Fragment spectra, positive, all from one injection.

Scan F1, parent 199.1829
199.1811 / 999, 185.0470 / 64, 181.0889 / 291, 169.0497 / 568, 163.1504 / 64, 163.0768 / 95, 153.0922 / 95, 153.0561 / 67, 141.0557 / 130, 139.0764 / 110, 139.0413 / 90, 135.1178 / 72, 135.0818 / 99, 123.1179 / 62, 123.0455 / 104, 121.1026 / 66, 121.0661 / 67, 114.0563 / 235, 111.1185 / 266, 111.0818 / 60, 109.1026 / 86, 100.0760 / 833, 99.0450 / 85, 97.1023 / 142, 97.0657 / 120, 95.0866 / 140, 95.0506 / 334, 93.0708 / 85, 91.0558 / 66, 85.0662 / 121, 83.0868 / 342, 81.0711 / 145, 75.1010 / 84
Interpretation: Low-mass fragments fit 97.0657 C6H9O+. Elutes at 0.4 min.

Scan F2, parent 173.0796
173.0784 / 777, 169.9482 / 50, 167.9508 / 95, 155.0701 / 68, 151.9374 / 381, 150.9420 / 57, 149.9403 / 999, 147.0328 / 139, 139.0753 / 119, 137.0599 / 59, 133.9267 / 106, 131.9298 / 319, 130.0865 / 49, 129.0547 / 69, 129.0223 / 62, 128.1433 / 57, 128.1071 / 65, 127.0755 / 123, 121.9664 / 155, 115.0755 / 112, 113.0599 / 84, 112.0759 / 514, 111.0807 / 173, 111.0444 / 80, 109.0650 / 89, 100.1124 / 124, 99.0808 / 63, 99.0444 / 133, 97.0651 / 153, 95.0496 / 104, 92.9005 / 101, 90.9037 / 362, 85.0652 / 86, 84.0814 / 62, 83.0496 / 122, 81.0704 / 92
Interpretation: Precursor loses CH2O2 to 127.0755. Low-mass fragments fit 129.0547 C6H9O3+, 127.0755 C7H11O2+, 115.0755 C6H11O2+, 113.0599 C6H9O2+, 112.0759 C6H10NO+, 111.0807 C7H11O+, 111.0444 C6H7O2+, 109.0650 C7H9O+, 99.0808 C6H11O+, 99.0444 C5H7O2+, 97.0651 C6H9O+, 95.0496 C6H7O+, 85.0652 C5H9O+, 83.0496 C5H7O+, 81.0704 C6H9+. Elutes at 0.5 min.

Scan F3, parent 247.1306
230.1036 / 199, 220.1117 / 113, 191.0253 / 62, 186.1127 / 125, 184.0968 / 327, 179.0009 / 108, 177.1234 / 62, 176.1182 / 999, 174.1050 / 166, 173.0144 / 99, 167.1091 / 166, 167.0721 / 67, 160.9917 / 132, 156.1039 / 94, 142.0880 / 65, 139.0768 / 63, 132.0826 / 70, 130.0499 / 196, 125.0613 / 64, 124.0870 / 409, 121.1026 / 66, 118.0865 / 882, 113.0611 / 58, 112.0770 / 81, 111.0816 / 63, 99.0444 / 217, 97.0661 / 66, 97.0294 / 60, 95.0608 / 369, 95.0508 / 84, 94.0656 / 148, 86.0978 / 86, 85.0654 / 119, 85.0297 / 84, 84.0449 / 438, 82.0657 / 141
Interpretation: Best ion formula, uncertain: C13H20NaO3+. This ion alone may not settle the call. Much of the strong signal is not assigned to this ion. Elutes at 0.5 min.

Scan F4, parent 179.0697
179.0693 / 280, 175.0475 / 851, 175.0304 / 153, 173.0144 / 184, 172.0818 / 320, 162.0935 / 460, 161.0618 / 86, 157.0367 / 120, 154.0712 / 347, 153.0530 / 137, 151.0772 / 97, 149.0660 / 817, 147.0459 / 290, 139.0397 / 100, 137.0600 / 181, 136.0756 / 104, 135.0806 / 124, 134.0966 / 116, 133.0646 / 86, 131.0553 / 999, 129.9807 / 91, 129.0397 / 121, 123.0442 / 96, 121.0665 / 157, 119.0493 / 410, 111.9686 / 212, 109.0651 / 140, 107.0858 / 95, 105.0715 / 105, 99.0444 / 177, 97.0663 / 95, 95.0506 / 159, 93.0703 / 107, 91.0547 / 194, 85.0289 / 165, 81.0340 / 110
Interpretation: Likely formula C10H10O3 ([M+H]+, ion C10H11O3+). Much of the strong signal is not assigned to this ion. Elutes at 0.5 min.

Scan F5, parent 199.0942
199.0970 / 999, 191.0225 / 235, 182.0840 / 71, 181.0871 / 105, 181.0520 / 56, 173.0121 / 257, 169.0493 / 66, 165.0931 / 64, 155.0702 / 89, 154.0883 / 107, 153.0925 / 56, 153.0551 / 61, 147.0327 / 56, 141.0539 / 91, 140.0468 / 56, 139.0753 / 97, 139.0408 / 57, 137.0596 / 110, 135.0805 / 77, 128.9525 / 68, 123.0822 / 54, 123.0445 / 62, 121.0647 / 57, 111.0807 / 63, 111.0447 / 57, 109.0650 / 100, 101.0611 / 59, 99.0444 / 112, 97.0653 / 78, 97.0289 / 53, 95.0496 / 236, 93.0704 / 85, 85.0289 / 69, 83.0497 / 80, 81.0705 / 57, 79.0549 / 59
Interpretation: Ion formula C10H15O4+; adduct and structure open. Elutes at 0.5 min.
Peaks:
199.0970 C10H15O4+ precursor
181.0871 C10H13O3+
169.0493 C8H9O4+
155.0702 C8H11O3+
153.0551 C8H9O3+
141.0539 C7H9O3+
140.0468 C7H8O3+•
139.0753 C8H11O2+
137.0596 C8H9O2+
123.0445 C7H7O2+
121.0647 C8H9O+
111.0807 C7H11O+
111.0447 C6H7O2+
109.0650 C7H9O+
99.0444 C5H7O2+
97.0653 C6H9O+
97.0289 C5H5O2+
95.0496 C6H7O+
93.0704 C7H9+
85.0289 C4H5O2+
83.0497 C5H7O+
81.0705 C6H9+
79.0549 C6H7+

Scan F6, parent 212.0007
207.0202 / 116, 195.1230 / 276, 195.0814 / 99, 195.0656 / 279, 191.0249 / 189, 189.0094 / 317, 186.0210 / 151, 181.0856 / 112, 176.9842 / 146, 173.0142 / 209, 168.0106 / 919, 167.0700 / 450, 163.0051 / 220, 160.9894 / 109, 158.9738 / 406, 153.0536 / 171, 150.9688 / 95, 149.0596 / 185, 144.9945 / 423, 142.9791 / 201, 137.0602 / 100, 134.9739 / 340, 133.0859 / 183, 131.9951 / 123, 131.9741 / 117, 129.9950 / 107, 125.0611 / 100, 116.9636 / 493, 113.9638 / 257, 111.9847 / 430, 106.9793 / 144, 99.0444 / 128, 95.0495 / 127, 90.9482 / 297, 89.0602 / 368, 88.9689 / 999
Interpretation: Reads as iron adduct ion (FeC7H10NO3+). Elutes at 0.5 min.

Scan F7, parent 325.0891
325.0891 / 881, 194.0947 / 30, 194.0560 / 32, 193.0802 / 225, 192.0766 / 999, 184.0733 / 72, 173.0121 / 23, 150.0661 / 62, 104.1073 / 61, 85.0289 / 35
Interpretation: Best ion formula, uncertain: C13H18NaO8+. Elutes at 0.6 min.

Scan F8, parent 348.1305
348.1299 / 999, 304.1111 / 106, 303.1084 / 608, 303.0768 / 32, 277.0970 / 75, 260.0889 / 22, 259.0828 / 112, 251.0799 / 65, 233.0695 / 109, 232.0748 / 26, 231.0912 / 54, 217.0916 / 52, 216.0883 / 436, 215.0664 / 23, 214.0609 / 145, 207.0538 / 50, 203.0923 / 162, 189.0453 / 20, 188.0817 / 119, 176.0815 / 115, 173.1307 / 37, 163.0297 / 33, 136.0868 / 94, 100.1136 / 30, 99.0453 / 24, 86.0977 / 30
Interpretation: [M+H]+ of C15H17N5O5; probably Kinetin Riboside, OCC1OC(n2cnc3c(NCc4ccco4)ncnc32)C(O)C1O or a near isomer. Elutes at 0.6 min.
Peaks:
348.1299 C15H18N5O5+ precursor
303.1084 C14H15N4O4+
277.0970 C15H11N5O+•
259.0828 C12H11N4O3+
216.0883 C10H10N5O+
214.0609 C11H8N3O2+
188.0817 C10H10N3O+
176.0815 C9H10N3O+
136.0868 C7H10N3+
Structure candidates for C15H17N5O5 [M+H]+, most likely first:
Kinetin Riboside, OCC1OC(n2cnc3c(NCc4ccco4)ncnc32)C(O)C1O (0.48)
CC#Cc1nc(N)c2c(C(N)=O)cn(C3OC(CO)C(O)C3O)c2n1 (0.06)
none of these (0.46)

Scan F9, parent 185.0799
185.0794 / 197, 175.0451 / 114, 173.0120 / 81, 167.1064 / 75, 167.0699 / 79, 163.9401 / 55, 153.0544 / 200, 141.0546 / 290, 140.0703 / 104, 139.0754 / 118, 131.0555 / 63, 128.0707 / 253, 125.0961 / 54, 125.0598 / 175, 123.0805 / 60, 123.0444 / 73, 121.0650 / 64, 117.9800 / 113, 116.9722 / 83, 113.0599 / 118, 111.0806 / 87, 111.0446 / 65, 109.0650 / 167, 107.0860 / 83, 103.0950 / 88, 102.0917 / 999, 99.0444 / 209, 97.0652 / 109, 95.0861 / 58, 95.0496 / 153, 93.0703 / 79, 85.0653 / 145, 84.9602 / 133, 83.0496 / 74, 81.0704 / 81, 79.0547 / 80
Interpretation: Ion formula C9H13O4+; adduct and structure open. A better scan would help confirm this. Elutes at 0.6 min.

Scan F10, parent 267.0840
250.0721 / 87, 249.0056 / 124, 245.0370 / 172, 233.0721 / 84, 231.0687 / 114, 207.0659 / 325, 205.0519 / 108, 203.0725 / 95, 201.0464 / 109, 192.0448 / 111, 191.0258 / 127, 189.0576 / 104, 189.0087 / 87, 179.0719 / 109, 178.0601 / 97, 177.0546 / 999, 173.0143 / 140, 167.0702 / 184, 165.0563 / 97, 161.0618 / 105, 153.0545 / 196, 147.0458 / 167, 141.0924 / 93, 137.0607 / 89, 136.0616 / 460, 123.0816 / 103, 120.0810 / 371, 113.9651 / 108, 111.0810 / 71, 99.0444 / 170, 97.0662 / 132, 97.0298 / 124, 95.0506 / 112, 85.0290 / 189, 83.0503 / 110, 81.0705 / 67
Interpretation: Low-mass fragments fit 120.0810 C8H10N+, 111.0810 C7H11O+, 99.0444 C5H7O2+, 85.0290 C4H5O2+, 81.0705 C6H9+. Commonly read as 120.0810 (phenylalanine immonium), though other structures fit. Elutes at 0.6 min.

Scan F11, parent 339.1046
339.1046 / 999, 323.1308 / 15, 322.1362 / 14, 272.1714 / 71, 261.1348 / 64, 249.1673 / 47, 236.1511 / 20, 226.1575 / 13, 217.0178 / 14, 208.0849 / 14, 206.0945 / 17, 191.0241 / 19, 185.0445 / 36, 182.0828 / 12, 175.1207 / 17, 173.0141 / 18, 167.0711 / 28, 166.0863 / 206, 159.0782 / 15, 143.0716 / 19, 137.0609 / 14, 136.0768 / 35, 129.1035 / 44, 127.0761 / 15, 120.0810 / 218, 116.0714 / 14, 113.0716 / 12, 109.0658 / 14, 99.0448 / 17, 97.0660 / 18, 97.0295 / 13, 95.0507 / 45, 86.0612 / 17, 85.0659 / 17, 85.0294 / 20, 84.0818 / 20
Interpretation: Low-mass fragments fit 167.0711 C9H11O3+, 127.0761 C7H11O2+, 120.0810 C8H10N+, 116.0714 C5H10NO2+, 113.0716 C5H9N2O+, 99.0448 C5H7O2+. Commonly read as 120.0810 (phenylalanine immonium), though other structures fit. Elutes at 0.6 min.

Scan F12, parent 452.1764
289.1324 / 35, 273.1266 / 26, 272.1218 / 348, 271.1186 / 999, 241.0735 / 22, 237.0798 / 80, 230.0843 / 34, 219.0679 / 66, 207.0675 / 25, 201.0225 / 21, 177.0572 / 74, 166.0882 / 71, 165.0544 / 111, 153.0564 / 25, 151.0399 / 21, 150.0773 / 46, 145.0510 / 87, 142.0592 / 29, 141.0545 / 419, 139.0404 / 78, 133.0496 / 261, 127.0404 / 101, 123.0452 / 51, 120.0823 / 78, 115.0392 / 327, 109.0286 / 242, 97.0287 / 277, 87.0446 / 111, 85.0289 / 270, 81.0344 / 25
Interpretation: [M+NH4]+ of C18H26O12; a weak lead is COc1cc(OC2OC(COC3OCC(O)(CO)C3O)C(O)C(O)C2O)ccc1O or something close to it. Elutes at 0.6 min.
Peaks:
271.1186 C13H19O6+
165.0544 C9H9O3+
141.0545 C7H9O3+
133.0496 C5H9O4+
115.0392 C5H7O3+
109.0286 C6H5O2+
97.0287 C5H5O2+
87.0446 C4H7O2+
85.0289 C4H5O2+

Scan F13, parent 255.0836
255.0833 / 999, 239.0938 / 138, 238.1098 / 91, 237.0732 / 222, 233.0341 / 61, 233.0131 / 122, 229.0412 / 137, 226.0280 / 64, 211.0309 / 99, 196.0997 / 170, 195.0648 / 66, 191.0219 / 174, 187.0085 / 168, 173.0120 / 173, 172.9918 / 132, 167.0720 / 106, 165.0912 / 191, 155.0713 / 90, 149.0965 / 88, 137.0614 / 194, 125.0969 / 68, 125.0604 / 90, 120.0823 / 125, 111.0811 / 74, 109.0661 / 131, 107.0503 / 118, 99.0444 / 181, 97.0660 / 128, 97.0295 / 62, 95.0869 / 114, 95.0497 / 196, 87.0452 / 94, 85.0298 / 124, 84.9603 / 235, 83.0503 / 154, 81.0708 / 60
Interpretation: Precursor loses H2O to 237.0732. Low-mass fragments fit 125.0604 C7H9O2+, 111.0811 C7H11O+, 99.0444 C5H7O2+, 95.0497 C6H7O+. Elutes at 0.6 min.

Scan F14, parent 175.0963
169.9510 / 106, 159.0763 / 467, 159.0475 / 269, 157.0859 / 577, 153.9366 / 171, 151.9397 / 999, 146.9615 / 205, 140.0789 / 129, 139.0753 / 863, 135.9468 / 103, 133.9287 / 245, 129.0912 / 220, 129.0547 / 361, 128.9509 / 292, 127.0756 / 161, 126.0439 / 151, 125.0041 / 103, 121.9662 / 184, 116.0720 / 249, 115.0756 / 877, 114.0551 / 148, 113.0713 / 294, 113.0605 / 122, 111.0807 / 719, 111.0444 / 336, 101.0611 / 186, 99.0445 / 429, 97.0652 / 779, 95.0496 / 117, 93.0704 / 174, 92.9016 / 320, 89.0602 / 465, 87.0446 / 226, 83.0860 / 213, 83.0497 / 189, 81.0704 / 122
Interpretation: Likely formula C8H14O4 ([M+H]+, ion C8H15O4+). Elutes at 0.6 min.
Peaks:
157.0859 C8H13O3+
139.0753 C8H11O2+
129.0912 C7H13O2+
129.0547 C6H9O3+
127.0756 C7H11O2+
115.0756 C6H11O2+
113.0605 C6H9O2+
111.0807 C7H11O+
111.0444 C6H7O2+
99.0445 C5H7O2+
97.0652 C6H9O+
95.0496 C6H7O+
93.0704 C7H9+
89.0602 C4H9O2+
87.0446 C4H7O2+
83.0860 C6H11+
83.0497 C5H7O+
81.0704 C6H9+

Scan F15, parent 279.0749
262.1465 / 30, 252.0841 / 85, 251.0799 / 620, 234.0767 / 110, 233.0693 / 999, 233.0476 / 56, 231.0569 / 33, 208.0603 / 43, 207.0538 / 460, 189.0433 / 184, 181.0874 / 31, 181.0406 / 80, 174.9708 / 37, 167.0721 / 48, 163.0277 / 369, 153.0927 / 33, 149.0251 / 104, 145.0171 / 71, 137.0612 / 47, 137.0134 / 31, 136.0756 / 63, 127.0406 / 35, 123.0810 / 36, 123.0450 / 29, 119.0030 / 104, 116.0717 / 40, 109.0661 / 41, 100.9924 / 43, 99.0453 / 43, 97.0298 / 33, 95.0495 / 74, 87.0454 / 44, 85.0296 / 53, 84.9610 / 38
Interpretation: Likely metal adduct ion. Elutes at 0.6 min.

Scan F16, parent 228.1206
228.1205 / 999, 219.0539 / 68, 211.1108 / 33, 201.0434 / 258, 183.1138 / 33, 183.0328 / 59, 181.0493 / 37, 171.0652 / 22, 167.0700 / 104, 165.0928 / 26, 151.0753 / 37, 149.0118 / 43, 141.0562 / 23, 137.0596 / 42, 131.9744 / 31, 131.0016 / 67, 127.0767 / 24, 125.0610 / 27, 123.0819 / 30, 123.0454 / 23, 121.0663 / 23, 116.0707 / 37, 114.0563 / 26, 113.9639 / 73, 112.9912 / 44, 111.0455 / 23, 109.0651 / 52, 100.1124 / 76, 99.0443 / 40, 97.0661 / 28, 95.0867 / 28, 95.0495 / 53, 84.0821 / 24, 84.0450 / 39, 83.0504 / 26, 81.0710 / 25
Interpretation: Best ion formula, uncertain: C9H19NNaO4+. This ion alone may not settle the call. Elutes at 0.6 min.

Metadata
Study organism: Bike
Mass spectrometer: Q Exactive
Preparation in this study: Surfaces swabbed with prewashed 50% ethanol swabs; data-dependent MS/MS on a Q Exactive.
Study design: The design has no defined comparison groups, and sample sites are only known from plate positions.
This injection: extract: 50% ethanol swab; material: swab of bike, helmet or lock surface; setting: bike and helmet surfaces
Dataset: Wide MS Course Human Habitat Group 1
Accession: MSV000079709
